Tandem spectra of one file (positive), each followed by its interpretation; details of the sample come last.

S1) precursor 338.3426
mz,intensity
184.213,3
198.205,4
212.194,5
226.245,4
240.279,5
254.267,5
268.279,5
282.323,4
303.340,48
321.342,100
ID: Composition C22H44NO+; not identified further. This scan alone may not settle the call. It comes off at 14.2 min.

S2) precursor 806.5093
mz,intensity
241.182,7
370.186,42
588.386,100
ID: C48H69N3NaO6+; most likely C48H69N3O6 as [M+Na]+. No structure assigned. Likely class: Benzene and substituted derivatives. This scan alone may not settle the call. It comes off at 14.2 min.
Peaks:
  588.386: C41H50NO2+
Structure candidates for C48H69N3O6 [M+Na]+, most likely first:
  Irganox 3114, CC(C)(C)c1cc(Cn2c(=O)n(Cc3cc(C(C)(C)C)c(O)c(C(C)(C)C)c3)c(=O)n(Cc3cc(C(C)(C)C)c(O)c(C(C)(C)C)c3)c2=O)cc(C(C)(C)C)c1O, p=0.30
  not listed, p=0.70

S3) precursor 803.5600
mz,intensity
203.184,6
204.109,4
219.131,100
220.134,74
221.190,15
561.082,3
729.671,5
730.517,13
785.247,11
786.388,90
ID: Best ion formula, uncertain: C48H73N4O6+. The selected precursor is its M+2 isotope peak. It comes off at 14.1 min.

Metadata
Acquired on: LTQ Velos ETD
Sample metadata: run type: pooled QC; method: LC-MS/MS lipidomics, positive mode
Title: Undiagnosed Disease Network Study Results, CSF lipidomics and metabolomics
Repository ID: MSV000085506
